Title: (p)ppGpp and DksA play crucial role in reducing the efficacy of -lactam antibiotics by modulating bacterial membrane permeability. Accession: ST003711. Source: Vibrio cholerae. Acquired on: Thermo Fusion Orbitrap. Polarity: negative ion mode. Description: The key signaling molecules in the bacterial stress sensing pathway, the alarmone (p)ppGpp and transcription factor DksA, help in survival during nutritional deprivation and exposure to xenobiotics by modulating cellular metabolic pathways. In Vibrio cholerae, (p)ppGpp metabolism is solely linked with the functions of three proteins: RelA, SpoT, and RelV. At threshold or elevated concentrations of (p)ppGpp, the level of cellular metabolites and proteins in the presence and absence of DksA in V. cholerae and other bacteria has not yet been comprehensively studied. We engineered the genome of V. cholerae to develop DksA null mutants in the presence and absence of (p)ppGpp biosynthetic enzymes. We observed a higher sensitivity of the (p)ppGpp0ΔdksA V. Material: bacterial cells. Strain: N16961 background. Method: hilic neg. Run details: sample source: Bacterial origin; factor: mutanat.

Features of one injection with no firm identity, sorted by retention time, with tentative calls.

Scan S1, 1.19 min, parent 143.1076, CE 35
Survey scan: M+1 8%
51.0426=17; 59.0135=999 C2H3O2-; 61.0636=14; 61.0654=12; 61.9514=14; 63.9267=13; 143.1073=653 C8H15O2- precursor
Ion C8H15O2-, likely [M-H]- of C8H16O2; structure open.
Ranked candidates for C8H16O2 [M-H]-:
- 25% Hexyl acetate, CCCCCCOC(C)=O
- 75% none of these

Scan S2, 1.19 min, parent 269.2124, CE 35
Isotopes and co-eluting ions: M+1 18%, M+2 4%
59.0135=999 C2H3O2-; 69.0102=128; 86.1015=152; 88.0401=163; 176.2238=132; 213.1021=143; 251.7604=174; 269.2123=958 C16H29O3- precursor
Best ion formula, uncertain: C16H29O3-.

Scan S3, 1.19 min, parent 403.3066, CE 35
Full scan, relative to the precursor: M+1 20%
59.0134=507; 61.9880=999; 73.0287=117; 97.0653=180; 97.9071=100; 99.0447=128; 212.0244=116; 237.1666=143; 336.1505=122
Best ion formula, uncertain: C22H43O6-. Much of the strong signal is not assigned to this ion.

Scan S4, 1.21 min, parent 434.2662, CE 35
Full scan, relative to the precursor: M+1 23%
59.0135=52 C2H3O2-; 61.9880=11; 290.1868=10; 374.2443=999 C21H32N3O3-; 375.2476=86
Ion C23H36N3O5-, likely [M+CH3COO]- of C21H33N3O3; structure open.
Ranked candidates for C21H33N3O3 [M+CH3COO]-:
- 31% CC(C)(C)C(=O)Nc1cc(NC(=O)C(C)(C)C)cc(NC(=O)C(C)(C)C)c1
- 4% N-[3,5-bis(3-methylbutanoylamino)phenyl]-3-methylbutanamide, CC(C)CC(=O)Nc1cc(NC(=O)CC(C)C)cc(NC(=O)CC(C)C)c1
- 65% none of these

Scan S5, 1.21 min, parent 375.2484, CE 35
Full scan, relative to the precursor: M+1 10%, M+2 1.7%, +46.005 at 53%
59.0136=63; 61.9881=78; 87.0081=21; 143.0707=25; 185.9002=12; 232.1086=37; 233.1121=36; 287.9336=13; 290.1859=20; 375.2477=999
Best ion formula, uncertain: C21H32N3O3-. What was isolated is the M+1 isotope of that ion.

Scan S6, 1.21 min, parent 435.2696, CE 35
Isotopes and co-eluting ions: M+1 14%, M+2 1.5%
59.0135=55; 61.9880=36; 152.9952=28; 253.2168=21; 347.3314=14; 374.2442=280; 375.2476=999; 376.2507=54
Best ion formula, uncertain: C23H36N3O5-. What was isolated is the M+1 isotope of that ion.

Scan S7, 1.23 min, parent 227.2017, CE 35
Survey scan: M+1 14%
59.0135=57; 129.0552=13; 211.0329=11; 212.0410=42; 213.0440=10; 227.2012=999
Ion C14H27O2-, likely [M-H]- of C14H28O2; structure open.

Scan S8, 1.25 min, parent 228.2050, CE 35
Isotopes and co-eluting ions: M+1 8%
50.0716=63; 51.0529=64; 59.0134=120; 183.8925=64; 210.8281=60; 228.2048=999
The ion is C14H27O2-. What was isolated is the M+1 isotope of that ion.

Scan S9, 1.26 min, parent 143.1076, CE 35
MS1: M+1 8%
59.0135=999 C2H3O2-; 64.8926=21; 75.0729=24; 143.1073=685 C8H15O2- precursor
Ion C8H15O2-, likely [M-H]- of C8H16O2; structure open.
Ranked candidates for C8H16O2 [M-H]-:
- 25% Hexyl acetate, CCCCCCOC(C)=O
- 75% none of these

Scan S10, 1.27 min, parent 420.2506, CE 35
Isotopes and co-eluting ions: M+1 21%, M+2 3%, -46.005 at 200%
59.0133=21; 61.9881=35; 232.1083=14; 374.2443=999 C21H32N3O3-; 375.2476=97
Best ion formula, uncertain: C22H34N3O5-.

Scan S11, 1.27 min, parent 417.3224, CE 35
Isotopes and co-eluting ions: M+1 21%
59.0135=999 C2H3O2-; 61.9878=92; 83.0498=77 C5H7O-; 104.0686=25; 188.8106=26; 222.9737=26; 265.8642=30; 374.2443=499; 375.2488=65; 394.1029=24
The ion is C23H45O6-. This scan alone may not settle the call.

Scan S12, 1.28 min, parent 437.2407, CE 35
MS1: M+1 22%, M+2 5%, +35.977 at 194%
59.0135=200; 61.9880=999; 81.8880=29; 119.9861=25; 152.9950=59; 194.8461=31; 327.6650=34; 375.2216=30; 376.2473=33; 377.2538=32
Candidate ion formulas, none certain: C21H33N4O6- (56% of fragment height).

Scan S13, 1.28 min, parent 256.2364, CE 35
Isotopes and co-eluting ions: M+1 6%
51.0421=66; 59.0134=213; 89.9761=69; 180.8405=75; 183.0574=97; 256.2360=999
The ion is C16H31O2-. What was isolated is the M+1 isotope of that ion.

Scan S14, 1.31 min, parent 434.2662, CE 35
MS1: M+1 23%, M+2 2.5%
59.0135=60 C2H3O2-; 152.9950=12; 290.1866=11; 374.2443=999 C21H32N3O3-; 375.2476=85
Ion C23H36N3O5-, likely [M+CH3COO]- of C21H33N3O3; structure open. Class: Benzene and substituted derivatives.
Ranked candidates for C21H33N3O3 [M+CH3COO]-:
- 31% CC(C)(C)C(=O)Nc1cc(NC(=O)C(C)(C)C)cc(NC(=O)C(C)(C)C)c1
- 4% N-[3,5-bis(3-methylbutanoylamino)phenyl]-3-methylbutanamide, CC(C)CC(=O)Nc1cc(NC(=O)CC(C)C)cc(NC(=O)CC(C)C)c1
- 65% none of these

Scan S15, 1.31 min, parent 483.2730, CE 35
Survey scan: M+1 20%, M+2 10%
59.0134=145 C2H3O2-; 70.0620=105; 76.9659=110; 126.0840=115; 144.9051=111; 152.9952=126 C3H6O5P-; 219.2248=106; 255.2325=999 C16H31O2-; 287.7707=106; 483.2698=311 C22H44O9P- precursor
Tentatively the lipid LPG 16:0 (C22H45O9P, [M-H]-).

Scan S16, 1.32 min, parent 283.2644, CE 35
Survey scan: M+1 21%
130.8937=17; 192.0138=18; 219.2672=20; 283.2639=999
Best ion formula, uncertain: C18H35O2-.

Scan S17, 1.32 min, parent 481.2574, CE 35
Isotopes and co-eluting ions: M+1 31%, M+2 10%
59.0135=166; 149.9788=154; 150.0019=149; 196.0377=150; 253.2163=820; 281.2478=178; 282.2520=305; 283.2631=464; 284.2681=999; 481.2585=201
Best ion formula, uncertain: C22H42O9P-. This scan alone may not settle the call.

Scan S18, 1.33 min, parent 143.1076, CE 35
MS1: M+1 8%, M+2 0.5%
59.0135=999 C2H3O2-; 80.9163=31; 81.0111=14; 143.1072=369 C8H15O2- precursor
Ion C8H15O2-, likely [M-H]- of C8H16O2; structure open.
Ranked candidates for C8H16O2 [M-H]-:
- 25% Hexyl acetate, CCCCCCOC(C)=O
- 75% none of these

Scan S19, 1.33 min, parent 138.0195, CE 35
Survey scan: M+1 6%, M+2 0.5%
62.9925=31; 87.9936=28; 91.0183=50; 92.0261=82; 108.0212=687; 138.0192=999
Ion C6H4NO3-, likely [M-H]- of C6H5NO3; structure open.

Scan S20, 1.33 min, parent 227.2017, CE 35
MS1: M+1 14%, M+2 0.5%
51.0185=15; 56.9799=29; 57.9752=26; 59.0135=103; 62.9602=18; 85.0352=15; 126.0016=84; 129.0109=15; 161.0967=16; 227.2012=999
The ion is C14H27O2-. May be an in-source fragment.

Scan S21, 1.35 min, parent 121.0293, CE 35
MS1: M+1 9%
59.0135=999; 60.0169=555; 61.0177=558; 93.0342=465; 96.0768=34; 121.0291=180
Ion C7H5O2-, likely [M-H]- of C7H6O2; structure open.

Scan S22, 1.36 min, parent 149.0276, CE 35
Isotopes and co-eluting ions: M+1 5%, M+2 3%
59.0135=999 C2H3O2-; 91.8807=160; 101.0238=363 C4H5O3-; 105.0279=158; 144.8190=149; 149.0270=633 C5H9O3S- precursor
Ion C5H9O3S-, likely [M-H]- of C5H10O3S; structure open.

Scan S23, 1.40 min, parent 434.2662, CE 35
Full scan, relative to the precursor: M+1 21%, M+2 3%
59.0135=53 C2H3O2-; 374.2443=999 C21H32N3O3-; 375.2478=98
Ion C23H36N3O5-, likely [M+CH3COO]- of C21H33N3O3; structure open. Class: Benzene and substituted derivatives.
Ranked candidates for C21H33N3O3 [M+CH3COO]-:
- 31% CC(C)(C)C(=O)Nc1cc(NC(=O)C(C)(C)C)cc(NC(=O)C(C)(C)C)c1
- 4% N-[3,5-bis(3-methylbutanoylamino)phenyl]-3-methylbutanamide, CC(C)CC(=O)Nc1cc(NC(=O)CC(C)C)cc(NC(=O)CC(C)C)c1
- 65% none of these

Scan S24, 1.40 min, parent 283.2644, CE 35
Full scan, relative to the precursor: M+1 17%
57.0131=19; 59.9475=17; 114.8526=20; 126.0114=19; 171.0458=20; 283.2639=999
Best ion formula, uncertain: C18H35O2-.

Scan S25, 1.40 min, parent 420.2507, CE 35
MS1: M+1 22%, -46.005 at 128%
50.0475=19; 56.0191=17; 59.0134=30; 78.9183=21; 80.9165=718; 262.8569=19; 301.3405=18; 364.9631=22; 374.2444=999 C21H32N3O3-; 375.2480=91
Best ion formula, uncertain: C22H34N3O5-. Class: Benzene and substituted derivatives. This scan alone may not settle the call.

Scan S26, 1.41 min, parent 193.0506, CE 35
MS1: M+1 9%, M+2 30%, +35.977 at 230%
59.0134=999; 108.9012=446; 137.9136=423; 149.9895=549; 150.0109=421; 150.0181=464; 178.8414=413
Best ion formula, uncertain: C10H9O4-. Much of the strong signal is not assigned to this ion.

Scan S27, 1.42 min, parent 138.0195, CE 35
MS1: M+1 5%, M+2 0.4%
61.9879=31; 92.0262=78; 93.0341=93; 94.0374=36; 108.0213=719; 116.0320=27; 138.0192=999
Ion C6H4NO3-, likely [M-H]- of C6H5NO3; structure open.

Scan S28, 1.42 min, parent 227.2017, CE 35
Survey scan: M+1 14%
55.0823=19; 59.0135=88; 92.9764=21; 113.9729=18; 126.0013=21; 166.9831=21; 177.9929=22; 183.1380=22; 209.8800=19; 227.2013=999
The ion is C14H27O2-. May be an in-source fragment.

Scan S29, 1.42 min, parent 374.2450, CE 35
59.0134=53 C2H3O2-; 65.9638=25; 108.9014=34; 115.9175=28; 124.0759=23 C7H10NO-; 149.0273=64; 156.0518=23; 232.1086=61 C12H14N3O2-; 359.4005=26; 374.2445=999 C21H32N3O3- precursor
[M-H]- of C21H33N3O3; best candidate, uncertain: CC(C)(C)C(=O)Nc1cc(NC(=O)C(C)(C)C)cc(NC(=O)C(C)(C)C)c1. This scan alone may not settle the call. The spectrum may be mixed.
Ranked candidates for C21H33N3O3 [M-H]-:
- 59% CC(C)(C)C(=O)Nc1cc(NC(=O)C(C)(C)C)cc(NC(=O)C(C)(C)C)c1
- 3% CC(C)(C)C(=O)Nc1ccc(NC(=O)C(C)(C)C)c(NC(=O)C(C)(C)C)c1
- 38% none of these

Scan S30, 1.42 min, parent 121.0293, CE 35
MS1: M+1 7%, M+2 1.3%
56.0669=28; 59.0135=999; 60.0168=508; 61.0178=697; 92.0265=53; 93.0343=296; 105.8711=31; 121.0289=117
Ion C7H5O2-, likely [M-H]- of C7H6O2; structure open.
